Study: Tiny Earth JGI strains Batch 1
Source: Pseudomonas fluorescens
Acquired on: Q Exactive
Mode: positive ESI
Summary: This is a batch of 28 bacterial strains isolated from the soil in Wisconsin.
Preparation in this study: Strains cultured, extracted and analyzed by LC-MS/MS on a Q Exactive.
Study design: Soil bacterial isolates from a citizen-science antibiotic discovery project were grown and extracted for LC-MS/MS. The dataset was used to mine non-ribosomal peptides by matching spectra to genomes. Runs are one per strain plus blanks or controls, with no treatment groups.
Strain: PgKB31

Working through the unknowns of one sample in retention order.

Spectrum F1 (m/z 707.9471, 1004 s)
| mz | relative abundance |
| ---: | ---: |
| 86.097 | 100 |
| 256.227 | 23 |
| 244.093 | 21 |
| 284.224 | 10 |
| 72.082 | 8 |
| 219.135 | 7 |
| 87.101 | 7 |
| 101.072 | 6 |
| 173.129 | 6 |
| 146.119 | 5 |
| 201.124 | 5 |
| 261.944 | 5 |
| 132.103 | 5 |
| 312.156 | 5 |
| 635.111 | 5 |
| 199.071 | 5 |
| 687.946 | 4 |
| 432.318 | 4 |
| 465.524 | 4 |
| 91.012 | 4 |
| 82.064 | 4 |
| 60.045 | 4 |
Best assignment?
Low-mass fragments fit 173.129 C8H17N2O2+, 146.119 C7H16NO2+, 101.072 C4H9N2O+, 86.097 C5H12N+. No confident formula. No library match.

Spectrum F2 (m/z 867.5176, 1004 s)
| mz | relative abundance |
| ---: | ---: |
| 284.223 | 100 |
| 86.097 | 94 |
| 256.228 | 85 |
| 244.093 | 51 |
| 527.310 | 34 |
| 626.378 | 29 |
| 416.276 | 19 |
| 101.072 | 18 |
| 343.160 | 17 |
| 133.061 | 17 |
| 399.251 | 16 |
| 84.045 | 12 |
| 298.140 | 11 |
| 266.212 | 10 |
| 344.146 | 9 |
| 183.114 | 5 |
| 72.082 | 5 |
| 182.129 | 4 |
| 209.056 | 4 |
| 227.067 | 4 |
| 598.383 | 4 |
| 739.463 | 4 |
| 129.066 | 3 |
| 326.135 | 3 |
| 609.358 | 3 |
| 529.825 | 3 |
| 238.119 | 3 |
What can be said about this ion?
Low-mass fragments fit 101.072 C4H9N2O+, 86.097 C5H12N+, 84.045 C4H6NO+. No confident formula. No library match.

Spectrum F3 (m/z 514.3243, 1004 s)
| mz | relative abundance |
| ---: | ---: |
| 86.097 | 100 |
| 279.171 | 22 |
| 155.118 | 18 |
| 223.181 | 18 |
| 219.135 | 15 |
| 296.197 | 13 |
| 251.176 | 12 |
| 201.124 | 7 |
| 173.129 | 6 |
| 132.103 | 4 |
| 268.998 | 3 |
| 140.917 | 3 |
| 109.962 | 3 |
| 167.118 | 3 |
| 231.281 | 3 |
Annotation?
Ion formula probably C24H44N5O7+.
Assigned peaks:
  m/z 296.197 C15H26N3O3+
  m/z 279.171 C15H23N2O3+
  m/z 251.176 C14H23N2O2+
  m/z 223.181 C13H23N2O+
  m/z 219.135 C9H19N2O4+
  m/z 201.124 C9H17N2O3+
  m/z 173.129 C8H17N2O2+
  m/z 155.118 C8H15N2O+
  m/z 86.097 C5H12N+
